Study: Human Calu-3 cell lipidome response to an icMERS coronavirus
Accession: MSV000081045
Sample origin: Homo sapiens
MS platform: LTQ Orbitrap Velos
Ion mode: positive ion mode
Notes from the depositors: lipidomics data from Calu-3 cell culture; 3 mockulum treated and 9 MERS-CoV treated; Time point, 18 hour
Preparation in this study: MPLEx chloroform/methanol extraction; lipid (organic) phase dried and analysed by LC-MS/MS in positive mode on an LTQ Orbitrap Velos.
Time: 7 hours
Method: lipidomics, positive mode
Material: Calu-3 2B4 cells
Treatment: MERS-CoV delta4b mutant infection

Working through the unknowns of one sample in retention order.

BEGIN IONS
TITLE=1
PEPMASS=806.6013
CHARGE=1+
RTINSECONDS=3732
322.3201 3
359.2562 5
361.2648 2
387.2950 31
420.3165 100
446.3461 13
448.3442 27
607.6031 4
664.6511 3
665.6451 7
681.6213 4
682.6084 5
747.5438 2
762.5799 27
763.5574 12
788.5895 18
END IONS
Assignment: Tentative composition C47H85NO7P+.

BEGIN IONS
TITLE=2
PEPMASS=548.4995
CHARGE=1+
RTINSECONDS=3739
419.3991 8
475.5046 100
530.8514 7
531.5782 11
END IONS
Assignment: Reads as inorganic or metal-containing ion. (p = 0.65)

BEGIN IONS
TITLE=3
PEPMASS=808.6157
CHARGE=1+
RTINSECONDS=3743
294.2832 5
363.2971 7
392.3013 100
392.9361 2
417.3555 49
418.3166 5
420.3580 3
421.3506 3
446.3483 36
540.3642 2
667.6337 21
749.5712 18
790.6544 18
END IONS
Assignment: Tentative composition C47H87NO7P+. A better scan would help confirm this.

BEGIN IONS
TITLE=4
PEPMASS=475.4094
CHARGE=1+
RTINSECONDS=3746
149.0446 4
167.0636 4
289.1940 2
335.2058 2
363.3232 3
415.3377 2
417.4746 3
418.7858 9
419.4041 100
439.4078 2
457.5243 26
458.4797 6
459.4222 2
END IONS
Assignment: Tentative composition C31H55O3+. A better scan would help confirm this. Some main peaks are unassigned, so the spectrum may be mixed.

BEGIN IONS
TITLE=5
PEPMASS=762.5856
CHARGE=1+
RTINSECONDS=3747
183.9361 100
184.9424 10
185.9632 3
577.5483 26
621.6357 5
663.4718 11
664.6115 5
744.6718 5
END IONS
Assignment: Tentative composition C42H83NO8P+. What was isolated is the M+2 isotope of that ion.

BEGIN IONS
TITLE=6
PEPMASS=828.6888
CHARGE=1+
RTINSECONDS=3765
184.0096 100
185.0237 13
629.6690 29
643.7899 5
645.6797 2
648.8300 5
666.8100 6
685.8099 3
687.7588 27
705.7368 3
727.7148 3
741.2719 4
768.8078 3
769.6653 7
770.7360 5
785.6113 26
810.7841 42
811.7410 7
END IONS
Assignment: Tentative composition C48H94NO9+. A better scan would help confirm this.

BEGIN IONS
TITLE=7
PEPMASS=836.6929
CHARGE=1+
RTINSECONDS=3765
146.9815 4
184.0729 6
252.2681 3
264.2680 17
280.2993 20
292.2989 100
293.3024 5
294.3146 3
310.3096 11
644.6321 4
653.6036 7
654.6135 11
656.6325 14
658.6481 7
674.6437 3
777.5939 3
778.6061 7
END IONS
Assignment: A weak lead: HexCer 44:3;O2, C50H93NO8, [M+H]+. (p = 0.64).
Peak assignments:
264.2680: C18H34N+
280.2993: C19H38N+
292.2989: C20H38N+
310.3096: C20H40NO+
644.6321: C43H82NO2+
653.6036: C41H81O5+
656.6325: C44H82NO2+
658.6481: C44H84NO2+

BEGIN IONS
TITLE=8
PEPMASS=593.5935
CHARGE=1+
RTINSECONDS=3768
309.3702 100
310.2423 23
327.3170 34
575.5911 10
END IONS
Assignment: Tentative composition C38H77N2O2+. A better scan would help confirm this. Some main peaks are unassigned, so the spectrum may be mixed.

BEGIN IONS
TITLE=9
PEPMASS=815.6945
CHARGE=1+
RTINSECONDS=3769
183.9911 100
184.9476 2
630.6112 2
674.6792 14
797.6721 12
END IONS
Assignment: Tentative composition C47H96N2O6P+. (p = 0.87).
Peak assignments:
183.9911: C7H5O4P+•
674.6792: C45H88NO2+

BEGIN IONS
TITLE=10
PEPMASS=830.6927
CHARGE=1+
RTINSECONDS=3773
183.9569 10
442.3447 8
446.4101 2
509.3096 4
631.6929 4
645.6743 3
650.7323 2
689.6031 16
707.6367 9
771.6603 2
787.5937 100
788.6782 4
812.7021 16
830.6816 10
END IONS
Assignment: Ion formula C48H97NO7P+; adduct and structure open. A better scan would help confirm this. Some main peaks are unassigned, so the spectrum may be mixed.

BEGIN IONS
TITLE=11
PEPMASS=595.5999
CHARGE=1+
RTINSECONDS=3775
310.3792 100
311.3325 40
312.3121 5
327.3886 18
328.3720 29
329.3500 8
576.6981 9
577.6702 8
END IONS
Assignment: Tentative composition C38H77N2O2+. What was isolated is the M+2 isotope of that ion.

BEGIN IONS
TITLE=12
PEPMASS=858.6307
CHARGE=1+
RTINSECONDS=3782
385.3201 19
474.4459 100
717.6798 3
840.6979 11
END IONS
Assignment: Ion formula C51H89NO7P+; adduct and structure open. A better scan would help confirm this.

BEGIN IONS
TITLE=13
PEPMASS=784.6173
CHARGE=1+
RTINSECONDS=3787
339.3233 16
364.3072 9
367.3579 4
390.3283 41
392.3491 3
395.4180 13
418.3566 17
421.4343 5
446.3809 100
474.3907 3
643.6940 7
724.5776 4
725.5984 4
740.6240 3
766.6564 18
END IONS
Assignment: Tentative composition C45H87NO7P+. A better scan would help confirm this.

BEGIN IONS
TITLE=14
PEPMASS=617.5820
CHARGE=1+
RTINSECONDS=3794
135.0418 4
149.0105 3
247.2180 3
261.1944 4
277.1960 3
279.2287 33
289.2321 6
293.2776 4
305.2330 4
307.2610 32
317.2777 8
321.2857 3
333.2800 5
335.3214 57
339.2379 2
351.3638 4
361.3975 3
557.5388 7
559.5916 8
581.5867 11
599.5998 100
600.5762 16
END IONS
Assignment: Tentative composition C41H77O3+. A better scan would help confirm this.

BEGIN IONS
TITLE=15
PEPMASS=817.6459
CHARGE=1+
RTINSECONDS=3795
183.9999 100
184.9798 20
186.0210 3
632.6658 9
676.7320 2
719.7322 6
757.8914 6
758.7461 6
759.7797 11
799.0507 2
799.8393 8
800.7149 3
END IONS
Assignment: Tentative composition C48H90NaO8+. Another ion of the same compound would help confirm this. (p = 0.72).
Peak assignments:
183.9999: C7H4O6+•
